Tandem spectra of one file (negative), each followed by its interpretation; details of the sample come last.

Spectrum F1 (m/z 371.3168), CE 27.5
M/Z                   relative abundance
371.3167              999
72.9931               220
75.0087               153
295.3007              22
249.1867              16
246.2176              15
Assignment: C22H43O4-; most likely C22H44O4 as [M-H]-. No structure assigned. Likely class: Fatty Acyls. (p = 0.74).
Fragment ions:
  371.3167 C22H43O4- precursor
  295.3007 C20H39O- loss of C2H4O3
  75.0087 C2H3O3-
  72.9931 C2HO3-

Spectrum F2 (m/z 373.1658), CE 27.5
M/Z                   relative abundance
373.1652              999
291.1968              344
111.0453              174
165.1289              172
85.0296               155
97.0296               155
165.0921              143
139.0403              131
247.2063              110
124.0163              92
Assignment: Composition C21H25O6-; not identified further. (p = 0.99).
Fragment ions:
  373.1652 C21H25O6- precursor
  165.1289 C11H17O-
  165.0921 C10H13O2-
  139.0403 C7H7O3-
  124.0163 C6H4O3-•
  111.0453 C6H7O2-
  97.0296 C5H5O2-
  85.0296 C4H5O2-

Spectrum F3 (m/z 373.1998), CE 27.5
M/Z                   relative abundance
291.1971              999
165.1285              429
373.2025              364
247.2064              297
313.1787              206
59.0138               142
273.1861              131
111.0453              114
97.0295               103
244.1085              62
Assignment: Losses from the precursor: C2H4O2 to 313.1787. Fragments with one fitting formula: 165.1285 C11H17O-, 111.0453 C6H7O2-, 97.0295 C5H5O2-, 59.0138 C2H3O2-. No confident formula. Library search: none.

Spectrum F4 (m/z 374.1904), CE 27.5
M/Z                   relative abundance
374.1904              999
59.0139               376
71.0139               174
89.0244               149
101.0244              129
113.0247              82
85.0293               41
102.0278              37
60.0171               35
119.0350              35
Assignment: Fragments with one fitting formula: 119.0350 C4H7O4-, 113.0247 C5H5O3-, 101.0244 C4H5O3-, 89.0244 C3H5O3-, 85.0293 C4H5O2-, 71.0139 C3H3O2-, 59.0139 C2H3O2-. No confident formula. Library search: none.

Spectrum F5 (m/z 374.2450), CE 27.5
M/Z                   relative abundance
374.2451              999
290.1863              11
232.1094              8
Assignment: C21H32N3O3-; most likely C21H33N3O3 as [M-H]-. No structure assigned.

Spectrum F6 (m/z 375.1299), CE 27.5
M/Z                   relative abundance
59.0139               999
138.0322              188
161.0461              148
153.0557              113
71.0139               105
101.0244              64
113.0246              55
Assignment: Likely vanilloloside, COc1cc(CO)ccc1OC1OC(CO)C(O)C(O)C1O or a close isomer (C14H20O8, [M+CH3COO]-). Likely class: Organooxygen compounds. (p = 0.86).
Fragment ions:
  161.0461 C6H9O5-
  153.0557 C8H9O3-
  138.0322 C7H6O3-•
  113.0246 C5H5O3-
  101.0244 C4H5O3-
  71.0139 C3H3O2-
  59.0139 C2H3O2-
Chance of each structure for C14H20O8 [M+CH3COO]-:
  vanilloloside, COc1cc(CO)ccc1OC1OC(CO)C(O)C(O)C1O, p=0.86
  other, p=0.14

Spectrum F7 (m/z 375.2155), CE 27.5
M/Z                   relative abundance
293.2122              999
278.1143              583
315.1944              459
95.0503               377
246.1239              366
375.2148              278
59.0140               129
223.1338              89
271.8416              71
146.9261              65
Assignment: Losses from the precursor: C2H4O2 to 315.1944. Fragments with one fitting formula: 95.0503 C6H7O-, 59.0140 C2H3O2-. No confident formula. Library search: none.

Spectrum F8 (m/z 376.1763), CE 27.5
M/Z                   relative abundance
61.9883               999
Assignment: Best ion formula, uncertain: C20H26NO6-. (p = 0.88).

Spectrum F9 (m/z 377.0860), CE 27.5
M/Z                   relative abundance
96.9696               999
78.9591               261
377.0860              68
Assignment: Best ion formula, uncertain: C11H22O12P-. Likely class: Organooxygen compounds. (p = 0.57).
Fragment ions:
  377.0860 C11H22O12P- precursor
  96.9696 H2O4P-
  78.9591 O3P-

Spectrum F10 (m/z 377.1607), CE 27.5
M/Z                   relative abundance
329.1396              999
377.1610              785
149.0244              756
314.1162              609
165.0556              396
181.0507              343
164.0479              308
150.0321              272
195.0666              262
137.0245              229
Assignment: [M-H]- of C20H26O7; best candidate, uncertain: 4,7,9,9'-Tetrahydroxy-3,3'-dimethoxy-8-O-4'-neolignan, COc1cc(C(O)C(CO)Oc2ccc(CCCO)cc2OC)ccc1O. (p = 0.61).
Fragment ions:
  377.1610 C20H25O7- precursor
  329.1396 C19H21O5- loss of CH4O2
  314.1162 C18H18O5-•
  195.0666 C10H11O4-
  181.0507 C9H9O4-
  165.0556 C9H9O3-
  164.0479 C9H8O3-•
  150.0321 C8H6O3-•
  149.0244 C8H5O3-
  137.0245 C7H5O3-
Chance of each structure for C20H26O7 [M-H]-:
  4,7,9,9'-Tetrahydroxy-3,3'-dimethoxy-8-O-4'-neolignan, COc1cc(C(O)C(CO)Oc2ccc(CCCO)cc2OC)ccc1O, p=0.61
  COc1cc(CCCO)ccc1Oc1cc(C(O)CCO)cc(OC)c1O, p=0.03
  other, p=0.36

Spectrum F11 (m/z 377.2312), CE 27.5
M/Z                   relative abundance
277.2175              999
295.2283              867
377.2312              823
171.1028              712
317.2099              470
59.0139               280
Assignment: Losses from the precursor: C2H4O2 to 317.2099. Fragments with one fitting formula: 171.1028 C9H15O3-, 59.0139 C2H3O2-. No confident formula. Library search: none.

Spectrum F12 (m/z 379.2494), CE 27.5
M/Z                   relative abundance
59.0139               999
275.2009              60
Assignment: C22H35O5-; most likely C22H36O5 as [M-H]-. No structure assigned. (p = 0.84).
Fragment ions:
  275.2009 C18H27O2-
  59.0139 C2H3O2-

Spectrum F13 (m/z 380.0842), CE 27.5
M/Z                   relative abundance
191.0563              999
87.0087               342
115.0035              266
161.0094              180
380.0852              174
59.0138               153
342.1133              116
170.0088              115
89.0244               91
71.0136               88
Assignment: Tentative formulas, best first: C13H18NO12- (86% of fragment height). Top candidate: [M-H]- of C13H19NO12. Assuming C13H18NO12-: fragment formulas: 191.0563 C7H11O6-, 170.0088 C6H4NO5-, 161.0094 C5H5O6-, 115.0035 C4H3O4-, 89.0244 C3H5O3-, 87.0087 C3H3O3-, 71.0136 C3H3O2-, 59.0138 C2H3O2-. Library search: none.

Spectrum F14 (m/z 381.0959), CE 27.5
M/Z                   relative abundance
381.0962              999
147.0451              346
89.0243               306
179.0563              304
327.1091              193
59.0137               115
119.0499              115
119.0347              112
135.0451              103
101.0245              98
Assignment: [M+Cl]- of C15H22O9; a weak lead is aucubin, OCC1=CC(O)C2C=COC(OC3OC(CO)C(O)C(O)C3O)C12 or something close to it. Likely class: Prenol lipids. (p = 0.50).
Fragment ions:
  381.0962 C15H22ClO9- precursor
  327.1091 C15H19O8- loss of H3ClO
  179.0563 C6H11O6-
  147.0451 C9H7O2-
  135.0451 C8H7O2-
  119.0499 C8H7O-
  119.0347 C4H7O4-
  101.0245 C4H5O3-
  89.0243 C3H5O3-
  59.0137 C2H3O2-
Chance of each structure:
  aucubin, OCC1=CC(O)C2C=COC(OC3OC(CO)C(O)C(O)C3O)C12 as [M+Cl]-, p=0.50
  OCC1OC(OC2OC=CC3C(O)CC(O)(CCl)C23)C(O)C(O)C1O as [M-H]-, p=0.04
  OCC1OC(OC2OC=CC3C=CC(O)(CO)C32)C(O)C(O)C1O as [M+Cl]-, p=0.03
  other, p=0.43

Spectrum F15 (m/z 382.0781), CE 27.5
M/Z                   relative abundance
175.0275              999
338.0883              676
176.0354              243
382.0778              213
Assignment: C16H16NO10-; most likely C16H17NO10 as [M-H]-. No structure assigned. (p = 0.82).
Fragment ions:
  382.0778 C16H16NO10- precursor
  338.0883 C15H16NO8- loss of CO2
  176.0354 C9H6NO3-
  175.0275 C9H5NO3-•

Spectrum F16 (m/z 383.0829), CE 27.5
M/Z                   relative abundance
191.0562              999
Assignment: Best ion formula, uncertain: C13H19O13-. (p = 0.65).
Fragment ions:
  191.0562 C7H11O6-

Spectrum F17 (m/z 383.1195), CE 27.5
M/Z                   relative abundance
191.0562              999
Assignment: Best ion formula, uncertain: C14H23O12-. (p = 0.86).
Fragment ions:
  191.0562 C7H11O6-

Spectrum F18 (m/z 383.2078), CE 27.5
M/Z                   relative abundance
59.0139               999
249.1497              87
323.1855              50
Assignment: Tentative formulas, best first: C20H31O7- (62% of fragment height). Top candidate: [M-H]- of C20H32O7. Assuming C20H31O7-: assigned ions: 249.1497 C15H21O3-, 59.0139 C2H3O2-. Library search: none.

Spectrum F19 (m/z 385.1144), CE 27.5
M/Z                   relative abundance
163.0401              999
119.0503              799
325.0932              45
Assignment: [M+CH3COO]- of C15H18O8; a weak lead is O=C(O)C=Cc1ccccc1OC1OC(CO)C(O)C(O)C1O or something close to it. Likely class: Organooxygen compounds. (p = 0.65).
Fragment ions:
  325.0932 C15H17O8- loss of C2H4O2
  163.0401 C9H7O3-
  119.0503 C8H7O-
Chance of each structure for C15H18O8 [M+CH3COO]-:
  O=C(O)C=Cc1ccccc1OC1OC(CO)C(O)C(O)C1O, p=0.65
  O=C(O)C=Cc1ccc(OC2OC(CO)C(O)C(O)C2O)cc1, p=0.19
  other, p=0.16

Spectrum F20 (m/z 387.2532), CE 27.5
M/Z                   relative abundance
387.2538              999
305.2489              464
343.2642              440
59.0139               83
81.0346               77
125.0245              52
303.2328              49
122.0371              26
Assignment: Losses from the precursor: CO2 to 343.2642. Tentative formulas, best first: C24H35O4- (91% of fragment height). Top candidate: [M-H]- of C24H36O4. Assuming C24H35O4-: main product ions: 343.2642 C23H35O2-, 305.2489 C20H33O2-, 303.2328 C20H31O2-, 125.0245 C6H5O3-, 81.0346 C5H5O-, 59.0139 C2H3O2-. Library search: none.

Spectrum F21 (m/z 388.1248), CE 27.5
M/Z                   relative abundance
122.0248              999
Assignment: Best ion formula, uncertain: C16H22NO10-. (p = 0.73).
Fragment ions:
  122.0248 C6H4NO2-

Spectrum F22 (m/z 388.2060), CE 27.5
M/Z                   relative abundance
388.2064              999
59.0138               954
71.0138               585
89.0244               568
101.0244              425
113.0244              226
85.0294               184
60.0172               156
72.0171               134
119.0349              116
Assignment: Fragments with one fitting formula: 119.0349 C4H7O4-, 113.0244 C5H5O3-, 101.0244 C4H5O3-, 89.0244 C3H5O3-, 85.0294 C4H5O2-, 71.0138 C3H3O2-, 59.0138 C2H3O2-. No confident formula. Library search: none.

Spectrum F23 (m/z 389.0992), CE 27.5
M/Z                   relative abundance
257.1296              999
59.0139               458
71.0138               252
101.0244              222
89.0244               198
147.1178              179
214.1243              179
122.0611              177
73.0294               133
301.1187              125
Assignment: Best ion formula, uncertain: C18H17N2O8-. (p = 0.58).
Fragment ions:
  301.1187 C16H17N2O4- loss of C2O4
  257.1296 C15H17N2O2-
  122.0611 C7H8NO-
  101.0244 C4H5O3-
  89.0244 C3H5O3-
  73.0294 C3H5O2-
  71.0138 C3H3O2-
  59.0139 C2H3O2-
Chance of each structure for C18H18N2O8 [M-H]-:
  Dopaxanthin, O=C(O)C1=CC(=CC=NC(Cc2ccc(O)c(O)c2)C(=O)O)CC(C(=O)O)N1, p=0.44
  other, p=0.56

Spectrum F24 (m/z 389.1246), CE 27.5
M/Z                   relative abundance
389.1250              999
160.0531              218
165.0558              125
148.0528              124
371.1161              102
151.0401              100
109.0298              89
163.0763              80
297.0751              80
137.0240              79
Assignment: C20H21O8-; most likely C20H22O8 as [M-H]-. No structure assigned. (p = 0.81).
Fragment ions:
  389.1250 C20H21O8- precursor
  165.0558 C9H9O3-
  163.0763 C10H11O2-
  160.0531 C10H8O2-•
  151.0401 C8H7O3-
  148.0528 C9H8O2-•
  137.0240 C7H5O3-
  109.0298 C6H5O2-
Chance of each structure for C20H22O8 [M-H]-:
  CC(=O)c1c(O)cccc1OCC(O)C(O)COc1cccc(O)c1C(C)=O, p=0.09
  CC(C)(C)OC(=O)Oc1cc(C2Oc3cc(O)cc(O)c3CC2O)ccc1O, p=0.08
  COc1cc(C(O)C2C(=O)OCC2Cc2cc(OC)c(O)cc2O)ccc1O (in silico), p=0.03
  other, p=0.80

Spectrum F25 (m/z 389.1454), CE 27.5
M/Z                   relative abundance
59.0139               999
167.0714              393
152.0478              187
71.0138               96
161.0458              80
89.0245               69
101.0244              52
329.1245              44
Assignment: [M+CH3COO]- of C15H22O8; a weak lead is COc1cc(CCO)ccc1OC1OC(CO)C(O)C(O)C1O or something close to it. Likely class: Organooxygen compounds. (p = 0.61).
Fragment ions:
  329.1245 C15H21O8- loss of C2H4O2
  167.0714 C9H11O3-
  161.0458 C6H9O5-
  152.0478 C8H8O3-•
  101.0244 C4H5O3-
  89.0245 C3H5O3-
  71.0138 C3H3O2-
  59.0139 C2H3O2-
Chance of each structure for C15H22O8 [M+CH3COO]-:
  COc1cc(CCO)ccc1OC1OC(CO)C(O)C(O)C1O, p=0.61
  other, p=0.39

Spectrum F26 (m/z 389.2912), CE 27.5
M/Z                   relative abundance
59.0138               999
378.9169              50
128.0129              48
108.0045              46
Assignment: C21H41O6-; most likely C21H42O6 as [M-H]-. No structure assigned. (p = 0.75).
Fragment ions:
  59.0138 C2H3O2-

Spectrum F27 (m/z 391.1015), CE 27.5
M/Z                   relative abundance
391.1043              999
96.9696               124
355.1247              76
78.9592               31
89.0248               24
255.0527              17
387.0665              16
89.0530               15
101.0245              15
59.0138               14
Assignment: Losses from the precursor: HCl to 355.1247. Fragments with one fitting formula: 101.0245 C4H5O3-, 89.0248 C3H5O3-, 59.0138 C2H3O2-. No confident formula. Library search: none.

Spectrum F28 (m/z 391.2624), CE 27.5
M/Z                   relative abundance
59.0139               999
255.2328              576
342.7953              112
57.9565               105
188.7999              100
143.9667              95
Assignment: Best ion formula, uncertain: C21H40ClO4-. (p = 0.66).
Fragment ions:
  255.2328 C16H31O2-
  59.0139 C2H3O2-

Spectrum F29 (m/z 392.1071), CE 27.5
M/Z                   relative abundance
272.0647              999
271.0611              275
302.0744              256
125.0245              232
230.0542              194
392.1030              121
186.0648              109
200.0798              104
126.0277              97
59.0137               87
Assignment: Losses from the precursor: C6H10O5 to 230.0542. Fragments with one fitting formula: 125.0245 C6H5O3-, 59.0137 C2H3O2-. No confident formula. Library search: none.

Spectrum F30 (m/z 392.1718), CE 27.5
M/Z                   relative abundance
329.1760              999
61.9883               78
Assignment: Best ion formula, uncertain: C20H26NO7-.

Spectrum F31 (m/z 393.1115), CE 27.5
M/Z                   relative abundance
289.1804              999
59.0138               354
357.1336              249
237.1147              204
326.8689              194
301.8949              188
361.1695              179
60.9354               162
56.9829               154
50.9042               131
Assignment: Best ion formula, uncertain: C20H22ClO6-.

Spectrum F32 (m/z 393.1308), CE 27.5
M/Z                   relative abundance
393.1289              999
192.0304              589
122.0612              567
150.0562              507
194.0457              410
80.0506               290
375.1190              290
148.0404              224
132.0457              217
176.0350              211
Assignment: Best ion formula, uncertain: C18H21N2O8-. (p = 0.76).
Fragment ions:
  393.1289 C18H21N2O8- precursor
  375.1190 C18H19N2O7- loss of H2O
  194.0457 C9H8NO4-
  192.0304 C9H6NO4-
  176.0350 C9H6NO3-
  150.0562 C8H8NO2-
  148.0404 C8H6NO2-
  132.0457 C8H6NO-
  122.0612 C7H8NO-
  80.0506 C5H6N-

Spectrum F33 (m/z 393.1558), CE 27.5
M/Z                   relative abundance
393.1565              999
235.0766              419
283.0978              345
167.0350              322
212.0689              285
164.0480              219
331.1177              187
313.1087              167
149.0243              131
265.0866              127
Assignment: C20H25O8-; most likely C20H26O8 as [M-H]-. No structure assigned. (p = 0.72).
Fragment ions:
  393.1565 C20H25O8- precursor
  313.1087 C18H17O5- loss of C2H8O3
  283.0978 C17H15O4-
  265.0866 C17H13O3-
  212.0689 C10H12O5-•
  167.0350 C8H7O4-
  164.0480 C9H8O3-•
  149.0243 C8H5O3-

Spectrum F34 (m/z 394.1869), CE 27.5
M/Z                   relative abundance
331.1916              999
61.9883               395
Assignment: Best ion formula, uncertain: C20H28NO7-.

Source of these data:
Organism listed for the study: Taxus wallichiana var. chinensis
Instrument: Q Exactive
Study: Reference metabolome of Taxus wallichiana var. chinensis, several tissues, redundant spectra removed
